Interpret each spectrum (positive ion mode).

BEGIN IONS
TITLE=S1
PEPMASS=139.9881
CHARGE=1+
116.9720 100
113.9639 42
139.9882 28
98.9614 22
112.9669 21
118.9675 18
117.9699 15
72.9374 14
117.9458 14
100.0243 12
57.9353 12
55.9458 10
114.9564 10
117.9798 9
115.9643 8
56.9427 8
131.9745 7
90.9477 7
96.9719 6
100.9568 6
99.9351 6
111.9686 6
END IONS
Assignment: Reads as inorganic or metal-containing ion. (p = 0.80). It comes off at 33 s.

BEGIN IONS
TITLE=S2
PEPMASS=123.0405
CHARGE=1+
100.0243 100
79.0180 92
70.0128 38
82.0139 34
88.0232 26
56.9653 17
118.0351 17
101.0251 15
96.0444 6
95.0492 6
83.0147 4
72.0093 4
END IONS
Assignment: Probably not a sample metabolite as such: magnesium adduct ion, MgC4H7N2O+. This scan alone may not settle the call. (p = 0.73). It comes off at 33 s.

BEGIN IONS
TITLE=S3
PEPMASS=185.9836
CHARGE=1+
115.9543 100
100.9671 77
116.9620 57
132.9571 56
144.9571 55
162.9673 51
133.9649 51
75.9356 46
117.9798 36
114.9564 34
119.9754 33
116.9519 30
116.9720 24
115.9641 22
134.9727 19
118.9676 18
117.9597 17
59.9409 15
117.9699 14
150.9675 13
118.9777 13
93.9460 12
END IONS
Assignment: Reads as inorganic or metal-containing ion. (p = 0.80). It comes off at 34 s.

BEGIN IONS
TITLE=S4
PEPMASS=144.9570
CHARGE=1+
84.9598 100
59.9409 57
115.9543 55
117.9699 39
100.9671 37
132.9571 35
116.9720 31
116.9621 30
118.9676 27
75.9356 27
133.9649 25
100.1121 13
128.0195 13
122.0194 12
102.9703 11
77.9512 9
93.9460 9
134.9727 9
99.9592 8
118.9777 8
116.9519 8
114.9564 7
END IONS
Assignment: Reads as inorganic or metal-containing ion. (p = 0.80). It comes off at 34 s.

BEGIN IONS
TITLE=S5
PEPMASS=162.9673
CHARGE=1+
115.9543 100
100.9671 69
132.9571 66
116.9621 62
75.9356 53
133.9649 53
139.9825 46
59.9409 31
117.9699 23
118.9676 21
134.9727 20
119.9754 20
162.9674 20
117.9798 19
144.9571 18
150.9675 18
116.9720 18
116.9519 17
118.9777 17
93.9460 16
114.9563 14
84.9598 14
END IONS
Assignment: Reads as inorganic or metal-containing ion. (p = 0.80). It comes off at 34 s.

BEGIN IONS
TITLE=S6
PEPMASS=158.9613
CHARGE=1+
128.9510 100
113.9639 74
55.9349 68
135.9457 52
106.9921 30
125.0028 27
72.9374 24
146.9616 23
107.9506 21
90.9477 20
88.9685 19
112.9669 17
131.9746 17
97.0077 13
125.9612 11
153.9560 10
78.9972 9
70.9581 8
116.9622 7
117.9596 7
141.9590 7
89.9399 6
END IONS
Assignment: Reads as inorganic or metal-containing ion. (p = 0.80). It comes off at 34 s.

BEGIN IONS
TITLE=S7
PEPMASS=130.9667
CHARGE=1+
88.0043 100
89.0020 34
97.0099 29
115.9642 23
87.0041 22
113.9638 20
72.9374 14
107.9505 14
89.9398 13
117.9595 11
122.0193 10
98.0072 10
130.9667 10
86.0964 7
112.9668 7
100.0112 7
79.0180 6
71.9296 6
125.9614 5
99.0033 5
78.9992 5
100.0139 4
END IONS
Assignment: Probably not a sample metabolite as such: iron adduct ion, FeC2H5NO2+. This scan alone may not settle the call. (p = 0.95). It comes off at 35 s.

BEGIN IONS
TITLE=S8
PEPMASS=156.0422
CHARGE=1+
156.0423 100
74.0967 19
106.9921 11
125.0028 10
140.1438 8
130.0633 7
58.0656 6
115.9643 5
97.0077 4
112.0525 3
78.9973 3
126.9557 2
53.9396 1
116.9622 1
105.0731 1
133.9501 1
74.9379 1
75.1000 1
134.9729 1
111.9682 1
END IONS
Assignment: Losses from the precursor: CO2 to 112.0525, H3PO4 to 58.0656. Low-mass fragments fit 58.0656 C3H8N+. It comes off at 35 s.

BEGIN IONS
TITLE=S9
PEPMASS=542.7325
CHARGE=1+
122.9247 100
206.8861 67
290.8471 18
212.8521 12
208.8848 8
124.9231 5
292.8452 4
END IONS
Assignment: Reads as inorganic or metal-containing ion. This scan alone may not settle the call. (p = 0.78). It comes off at 37 s.

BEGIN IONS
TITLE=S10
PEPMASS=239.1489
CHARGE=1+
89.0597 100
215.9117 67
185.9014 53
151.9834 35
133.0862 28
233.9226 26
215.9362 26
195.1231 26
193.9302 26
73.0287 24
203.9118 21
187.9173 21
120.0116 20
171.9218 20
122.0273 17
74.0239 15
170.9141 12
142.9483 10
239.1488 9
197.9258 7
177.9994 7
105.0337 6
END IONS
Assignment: Tentatively pentaethylene glycol, OCCOCCOCCOCCOCCO or a related isomer (C10H22O6, [M+H]+). Much of the strong signal is not assigned to this ion. It comes off at 37 s.

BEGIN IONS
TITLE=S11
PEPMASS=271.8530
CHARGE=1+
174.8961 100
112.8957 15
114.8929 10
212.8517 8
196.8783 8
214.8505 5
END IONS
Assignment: Reads as inorganic or metal-containing ion. (p = 0.65). It comes off at 38 s.

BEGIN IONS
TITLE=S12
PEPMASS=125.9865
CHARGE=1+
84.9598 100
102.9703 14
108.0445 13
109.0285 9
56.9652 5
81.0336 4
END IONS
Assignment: Probably not a sample metabolite as such: calcium adduct ion, CaC3H4NO2+. (p = 0.65). It comes off at 38 s.

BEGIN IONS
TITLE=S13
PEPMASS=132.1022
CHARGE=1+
132.1022 100 C6H14NO2+ precursor
88.0394 60 C3H6NO2+
60.0448 22 C2H6NO+
114.0916 17 C6H12NO+
74.9311 14
90.9032 10
72.9374 7
113.9637 7
72.0811 6 C4H10N+
88.0043 6
70.0655 5 C4H8N+
86.0965 5 C5H12N+
122.0194 5
86.0601 3 C4H8NO+
89.0020 3
88.0759 3 C4H10NO+
87.0441 2 C4H7O2+
END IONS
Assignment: C6H14NO2+; most likely C6H13NO2 as [M+H]+. No structure assigned. (p = 0.80). It comes off at 39 s.

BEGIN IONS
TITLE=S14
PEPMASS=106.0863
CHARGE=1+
88.0757 100 C4H10NO+
70.0654 76 C4H8N+
106.0864 68 C4H12NO2+ precursor
97.0078 24
78.9972 7
60.0449 5 C2H6NO+
80.0497 5
79.0544 4
89.0790 4
END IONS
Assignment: [M+H]+ of C4H11NO2; best candidate, uncertain: Diethanolamine, OCCNCCO. This scan alone may not settle the call. (p = 0.64). It comes off at 40 s.
Chance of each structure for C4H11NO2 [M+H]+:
Diethanolamine, OCCNCCO 0.64
not listed 0.36

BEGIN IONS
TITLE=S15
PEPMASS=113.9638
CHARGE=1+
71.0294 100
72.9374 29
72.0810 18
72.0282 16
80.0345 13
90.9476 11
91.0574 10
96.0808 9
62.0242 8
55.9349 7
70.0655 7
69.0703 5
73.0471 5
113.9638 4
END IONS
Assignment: Probably not a sample metabolite as such: iron adduct ion, FeC2H4NO+. This scan alone may not settle the call. (p = 0.95). It comes off at 40 s.

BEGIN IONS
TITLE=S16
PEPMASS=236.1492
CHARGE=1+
236.1492 100 C10H22NO5+ precursor
102.0550 16 C4H8NO2+
160.0605 6
213.9411 6
103.0583 6
56.0499 5 C3H6N+
87.0441 5 C4H7O2+
132.0659 4 C5H10NO3+
58.0656 3 C3H8N+
60.0812 3 C3H10N+
161.0638 3
133.0691 3
172.9527 3
57.0339 2 C3H5O+
196.9279 2
214.9387 2
217.0817 2
189.0876 2
154.9417 2
75.0442 2 C3H7O2+
218.0855 2
195.9306 2
END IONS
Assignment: Best ion formula, uncertain: C10H22NO5+. (p = 0.50). It comes off at 41 s.

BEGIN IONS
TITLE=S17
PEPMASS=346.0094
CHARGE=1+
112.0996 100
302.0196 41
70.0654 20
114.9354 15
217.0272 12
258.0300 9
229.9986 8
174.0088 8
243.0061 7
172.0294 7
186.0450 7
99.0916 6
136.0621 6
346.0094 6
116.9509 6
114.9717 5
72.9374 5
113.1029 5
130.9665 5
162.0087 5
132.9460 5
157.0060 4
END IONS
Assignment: Losses from the precursor: CO2 to 302.0196. Low-mass fragments fit 99.0916 C5H11N2+, 70.0654 C4H8N+. Possible markers: 70.0654 (proline immonium). It comes off at 41 s.

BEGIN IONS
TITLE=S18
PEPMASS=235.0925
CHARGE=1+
102.0550 100 C4H8NO2+
160.0605 40 C6H10NO4+
235.0924 31 C8H15N2O6+ precursor
132.0658 31 C5H10NO3+
189.0873 23 C7H13N2O4+
56.0500 21 C3H6N+
217.0819 16 C8H13N2O5+
193.9305 10
213.9409 7
114.0551 5 C5H8NO2+
103.0584 4
END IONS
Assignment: [M+H]+ of C8H14N2O6, probably Ethylenediaminetriacetic acid, O=C(O)CNCCN(CC(=O)O)CC(=O)O. Likely class: Carboxylic acids and derivatives. (p = 0.70). It comes off at 42 s.
Chance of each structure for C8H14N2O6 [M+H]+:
Ethylenediaminetriacetic acid, O=C(O)CNCCN(CC(=O)O)CC(=O)O 0.70
not listed 0.30

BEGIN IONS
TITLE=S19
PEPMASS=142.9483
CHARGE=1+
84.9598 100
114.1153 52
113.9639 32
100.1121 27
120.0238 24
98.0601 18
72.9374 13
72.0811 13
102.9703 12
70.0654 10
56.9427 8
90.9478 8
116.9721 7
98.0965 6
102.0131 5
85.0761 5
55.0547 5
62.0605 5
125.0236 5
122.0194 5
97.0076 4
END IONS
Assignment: No confident match or formula. It comes off at 43 s.

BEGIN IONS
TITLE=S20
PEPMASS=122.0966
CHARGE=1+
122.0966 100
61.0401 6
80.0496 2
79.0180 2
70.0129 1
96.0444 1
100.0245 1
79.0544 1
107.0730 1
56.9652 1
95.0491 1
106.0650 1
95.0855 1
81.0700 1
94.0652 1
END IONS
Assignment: Best ion formula, uncertain: C8H12N+. This scan alone may not settle the call. It comes off at 43 s.

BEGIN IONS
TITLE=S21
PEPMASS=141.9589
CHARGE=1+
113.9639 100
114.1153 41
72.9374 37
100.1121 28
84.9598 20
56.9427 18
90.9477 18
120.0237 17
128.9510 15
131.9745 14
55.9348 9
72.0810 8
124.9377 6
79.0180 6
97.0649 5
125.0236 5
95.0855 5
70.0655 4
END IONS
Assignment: Reads as inorganic or metal-containing ion. (p = 0.80). It comes off at 43 s.

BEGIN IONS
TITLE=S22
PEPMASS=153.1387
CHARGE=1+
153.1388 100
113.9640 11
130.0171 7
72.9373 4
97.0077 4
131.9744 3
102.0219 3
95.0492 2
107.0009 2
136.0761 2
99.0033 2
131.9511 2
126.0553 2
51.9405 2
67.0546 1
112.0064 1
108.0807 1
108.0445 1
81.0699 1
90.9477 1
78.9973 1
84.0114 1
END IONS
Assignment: Best ion formula, uncertain: C9H17N2+. This ion alone may not settle the call. It comes off at 43 s.

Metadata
MS platform: Q Exactive
Study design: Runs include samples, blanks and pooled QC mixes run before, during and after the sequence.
Dataset: Laboratory UC Berkeley Metabolomics
Repository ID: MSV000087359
